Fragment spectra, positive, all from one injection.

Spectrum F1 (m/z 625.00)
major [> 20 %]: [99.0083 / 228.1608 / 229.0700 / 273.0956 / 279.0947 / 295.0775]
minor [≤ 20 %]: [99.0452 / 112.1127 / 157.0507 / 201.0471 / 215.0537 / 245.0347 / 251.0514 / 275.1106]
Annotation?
Reads as inorganic or metal-containing ion. A better scan would help confirm this. Estimated probability 0.78. Retention 2.6 min.

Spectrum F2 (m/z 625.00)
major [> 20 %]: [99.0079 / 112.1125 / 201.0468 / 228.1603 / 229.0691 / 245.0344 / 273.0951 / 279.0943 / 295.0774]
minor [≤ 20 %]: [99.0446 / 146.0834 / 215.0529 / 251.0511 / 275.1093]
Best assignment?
Reads as inorganic or metal-containing ion. A better scan would help confirm this. Estimated probability 0.78. Retention 2.6 min.

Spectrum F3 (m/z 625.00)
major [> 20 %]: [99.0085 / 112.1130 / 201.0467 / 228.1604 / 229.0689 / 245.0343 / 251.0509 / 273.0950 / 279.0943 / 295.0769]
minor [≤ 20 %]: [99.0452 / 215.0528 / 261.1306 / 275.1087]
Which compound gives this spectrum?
Reads as inorganic or metal-containing ion. A better scan would help confirm this. Estimated probability 0.78. Retention 2.7 min.

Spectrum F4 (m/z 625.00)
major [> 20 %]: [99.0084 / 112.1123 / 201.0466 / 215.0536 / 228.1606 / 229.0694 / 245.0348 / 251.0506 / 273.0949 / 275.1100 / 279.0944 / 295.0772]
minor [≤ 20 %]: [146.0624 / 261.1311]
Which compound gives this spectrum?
Reads as inorganic or metal-containing ion. A better scan would help confirm this. Estimated probability 0.78. Retention 2.7 min.

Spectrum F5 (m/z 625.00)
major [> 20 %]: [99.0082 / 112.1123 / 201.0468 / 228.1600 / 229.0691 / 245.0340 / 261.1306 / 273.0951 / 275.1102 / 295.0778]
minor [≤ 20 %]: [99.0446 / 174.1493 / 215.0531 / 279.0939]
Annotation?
Reads as inorganic or metal-containing ion. A better scan would help confirm this. Estimated probability 0.78. Retention 2.7 min.

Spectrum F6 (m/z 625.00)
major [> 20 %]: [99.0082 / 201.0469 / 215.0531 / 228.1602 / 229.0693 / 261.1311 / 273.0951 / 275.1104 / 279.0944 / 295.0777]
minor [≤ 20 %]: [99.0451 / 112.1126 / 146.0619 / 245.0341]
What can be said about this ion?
Reads as inorganic or metal-containing ion. A better scan would help confirm this. Estimated probability 0.78. Retention 2.7 min.

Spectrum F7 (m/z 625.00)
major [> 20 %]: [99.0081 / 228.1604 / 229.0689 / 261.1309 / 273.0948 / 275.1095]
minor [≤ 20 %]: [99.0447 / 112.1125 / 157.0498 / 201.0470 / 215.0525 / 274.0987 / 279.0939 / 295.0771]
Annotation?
Reads as inorganic or metal-containing ion. A better scan would help confirm this. Estimated probability 0.78. Retention 2.7 min.

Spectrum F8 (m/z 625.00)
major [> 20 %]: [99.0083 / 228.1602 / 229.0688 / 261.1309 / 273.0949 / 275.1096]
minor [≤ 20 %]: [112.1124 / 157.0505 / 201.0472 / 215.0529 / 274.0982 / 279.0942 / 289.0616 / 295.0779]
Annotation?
Reads as inorganic or metal-containing ion. A better scan would help confirm this. Estimated probability 0.78. Retention 2.7 min.

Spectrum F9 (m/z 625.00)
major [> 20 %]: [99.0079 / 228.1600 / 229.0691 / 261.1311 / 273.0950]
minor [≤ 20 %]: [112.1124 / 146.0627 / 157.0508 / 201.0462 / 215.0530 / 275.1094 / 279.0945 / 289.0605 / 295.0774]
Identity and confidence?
Reads as inorganic or metal-containing ion. A better scan would help confirm this. Estimated probability 0.78. Retention 2.7 min.

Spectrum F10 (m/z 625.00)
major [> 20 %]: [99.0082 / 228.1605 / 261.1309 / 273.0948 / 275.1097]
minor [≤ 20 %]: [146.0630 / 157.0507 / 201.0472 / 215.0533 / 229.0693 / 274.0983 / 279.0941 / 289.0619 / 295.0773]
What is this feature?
Reads as inorganic or metal-containing ion. A better scan would help confirm this. Estimated probability 0.78. Retention 2.7 min.

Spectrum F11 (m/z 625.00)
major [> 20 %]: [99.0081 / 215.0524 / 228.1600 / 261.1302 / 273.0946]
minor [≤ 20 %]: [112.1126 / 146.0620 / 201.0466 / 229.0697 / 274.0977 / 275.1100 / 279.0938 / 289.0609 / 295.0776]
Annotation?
Reads as inorganic or metal-containing ion. A better scan would help confirm this. Estimated probability 0.78. Retention 2.7 min.

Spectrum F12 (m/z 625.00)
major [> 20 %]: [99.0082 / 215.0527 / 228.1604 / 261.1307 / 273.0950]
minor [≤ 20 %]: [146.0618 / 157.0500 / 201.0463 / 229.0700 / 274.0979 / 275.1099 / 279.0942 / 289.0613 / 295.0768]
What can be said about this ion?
Reads as inorganic or metal-containing ion. A better scan would help confirm this. Estimated probability 0.78. Retention 2.7 min.

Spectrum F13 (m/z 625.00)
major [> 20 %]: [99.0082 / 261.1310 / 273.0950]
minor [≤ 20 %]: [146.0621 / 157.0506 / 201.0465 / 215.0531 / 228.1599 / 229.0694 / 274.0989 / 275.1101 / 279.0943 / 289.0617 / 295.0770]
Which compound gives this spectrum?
Reads as inorganic or metal-containing ion. A better scan would help confirm this. Estimated probability 0.78. Retention 2.7 min.

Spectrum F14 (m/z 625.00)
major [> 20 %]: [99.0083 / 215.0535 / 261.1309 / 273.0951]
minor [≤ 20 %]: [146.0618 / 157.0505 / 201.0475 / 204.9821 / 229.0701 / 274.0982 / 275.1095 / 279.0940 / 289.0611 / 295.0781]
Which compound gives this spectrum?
Reads as inorganic or metal-containing ion. A better scan would help confirm this. Estimated probability 0.78. Retention 2.7 min.

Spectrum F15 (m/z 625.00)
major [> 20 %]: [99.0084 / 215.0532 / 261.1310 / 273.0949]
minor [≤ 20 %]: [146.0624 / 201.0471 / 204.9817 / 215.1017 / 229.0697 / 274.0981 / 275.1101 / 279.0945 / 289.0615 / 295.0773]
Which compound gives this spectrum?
Reads as inorganic or metal-containing ion. A better scan would help confirm this. Estimated probability 0.78. Retention 2.7 min.

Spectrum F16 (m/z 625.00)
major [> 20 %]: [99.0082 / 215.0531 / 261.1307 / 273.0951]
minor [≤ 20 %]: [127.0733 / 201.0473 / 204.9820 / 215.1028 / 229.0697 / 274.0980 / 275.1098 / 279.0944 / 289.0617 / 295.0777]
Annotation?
Reads as inorganic or metal-containing ion. A better scan would help confirm this. Estimated probability 0.78. Retention 2.7 min.

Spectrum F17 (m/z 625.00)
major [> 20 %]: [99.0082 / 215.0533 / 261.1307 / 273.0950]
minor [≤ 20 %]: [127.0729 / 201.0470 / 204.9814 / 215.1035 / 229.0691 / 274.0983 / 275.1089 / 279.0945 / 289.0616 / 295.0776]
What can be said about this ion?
Reads as inorganic or metal-containing ion. A better scan would help confirm this. Estimated probability 0.78. Retention 2.7 min.

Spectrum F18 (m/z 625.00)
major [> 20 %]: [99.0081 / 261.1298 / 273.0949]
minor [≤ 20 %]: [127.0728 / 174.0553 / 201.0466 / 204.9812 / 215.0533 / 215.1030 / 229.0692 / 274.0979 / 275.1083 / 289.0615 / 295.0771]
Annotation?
Reads as inorganic or metal-containing ion. A better scan would help confirm this. Estimated probability 0.78. Retention 2.7 min.

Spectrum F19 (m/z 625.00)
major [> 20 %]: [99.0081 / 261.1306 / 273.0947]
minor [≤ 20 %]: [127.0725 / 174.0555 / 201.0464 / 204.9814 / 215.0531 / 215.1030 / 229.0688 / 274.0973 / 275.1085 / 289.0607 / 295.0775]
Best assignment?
Reads as inorganic or metal-containing ion. A better scan would help confirm this. Estimated probability 0.78. Retention 2.7 min.

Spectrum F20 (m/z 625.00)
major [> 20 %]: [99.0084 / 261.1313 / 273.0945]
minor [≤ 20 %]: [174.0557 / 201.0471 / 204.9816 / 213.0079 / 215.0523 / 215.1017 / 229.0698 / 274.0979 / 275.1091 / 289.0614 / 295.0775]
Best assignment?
Reads as inorganic or metal-containing ion. A better scan would help confirm this. Estimated probability 0.78. Retention 2.7 min.

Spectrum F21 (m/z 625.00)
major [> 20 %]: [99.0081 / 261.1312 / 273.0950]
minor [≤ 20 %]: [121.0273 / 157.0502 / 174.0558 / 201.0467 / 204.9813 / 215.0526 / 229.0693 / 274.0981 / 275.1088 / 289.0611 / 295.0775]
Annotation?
Reads as inorganic or metal-containing ion. A better scan would help confirm this. Estimated probability 0.78. Retention 2.7 min.

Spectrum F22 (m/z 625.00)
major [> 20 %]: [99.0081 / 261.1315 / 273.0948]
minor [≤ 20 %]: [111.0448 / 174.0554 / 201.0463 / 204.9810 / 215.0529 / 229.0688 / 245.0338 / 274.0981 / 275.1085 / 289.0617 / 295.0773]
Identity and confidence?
Reads as inorganic or metal-containing ion. A better scan would help confirm this. Estimated probability 0.78. Retention 2.7 min.

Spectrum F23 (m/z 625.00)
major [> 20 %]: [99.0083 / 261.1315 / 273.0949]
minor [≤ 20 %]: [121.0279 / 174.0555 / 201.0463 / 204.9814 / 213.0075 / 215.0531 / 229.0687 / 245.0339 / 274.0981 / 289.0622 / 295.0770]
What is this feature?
Reads as inorganic or metal-containing ion. A better scan would help confirm this. Estimated probability 0.78. Retention 2.7 min.

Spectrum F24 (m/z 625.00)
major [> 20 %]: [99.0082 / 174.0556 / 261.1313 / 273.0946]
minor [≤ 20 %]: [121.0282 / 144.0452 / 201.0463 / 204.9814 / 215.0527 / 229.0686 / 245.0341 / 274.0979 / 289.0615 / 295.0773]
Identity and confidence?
Reads as inorganic or metal-containing ion. A better scan would help confirm this. Estimated probability 0.78. Retention 2.8 min.

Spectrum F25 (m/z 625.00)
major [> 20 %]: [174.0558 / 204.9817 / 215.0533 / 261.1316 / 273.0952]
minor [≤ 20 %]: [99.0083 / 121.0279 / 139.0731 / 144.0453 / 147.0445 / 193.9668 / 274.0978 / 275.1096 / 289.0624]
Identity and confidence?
Reads as inorganic or metal-containing ion. A better scan would help confirm this. Estimated probability 0.78. Retention 2.8 min.

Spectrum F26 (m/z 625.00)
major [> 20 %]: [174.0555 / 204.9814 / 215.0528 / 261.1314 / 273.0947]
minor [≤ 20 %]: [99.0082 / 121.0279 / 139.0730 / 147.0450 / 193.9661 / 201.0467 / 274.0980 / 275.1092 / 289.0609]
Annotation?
Reads as inorganic or metal-containing ion. A better scan would help confirm this. Estimated probability 0.78. Retention 2.8 min.

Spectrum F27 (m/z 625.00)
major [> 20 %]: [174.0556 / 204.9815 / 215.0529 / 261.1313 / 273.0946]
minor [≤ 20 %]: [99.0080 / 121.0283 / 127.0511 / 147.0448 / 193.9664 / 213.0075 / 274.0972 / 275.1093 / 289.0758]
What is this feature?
Reads as inorganic or metal-containing ion. A better scan would help confirm this. Estimated probability 0.78. Retention 2.8 min.

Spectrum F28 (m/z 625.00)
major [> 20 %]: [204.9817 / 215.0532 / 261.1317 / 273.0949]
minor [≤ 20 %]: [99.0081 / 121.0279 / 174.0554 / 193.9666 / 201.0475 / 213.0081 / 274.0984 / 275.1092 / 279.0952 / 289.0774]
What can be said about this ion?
Reads as inorganic or metal-containing ion. A better scan would help confirm this. Estimated probability 0.78. Retention 2.8 min.

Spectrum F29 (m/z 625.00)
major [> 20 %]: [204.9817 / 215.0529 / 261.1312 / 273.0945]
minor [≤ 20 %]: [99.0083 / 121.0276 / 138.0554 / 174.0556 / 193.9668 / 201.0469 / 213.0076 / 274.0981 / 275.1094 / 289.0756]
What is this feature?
Reads as inorganic or metal-containing ion. A better scan would help confirm this. Estimated probability 0.78. Retention 2.8 min.

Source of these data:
Source given for the study: cover crops
Method: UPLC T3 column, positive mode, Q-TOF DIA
Material: root exudate
Setting: hydroponic
Data set: CoverCrop RootExudates LCMS/MS DIA
Tags: cover crops, root exudates
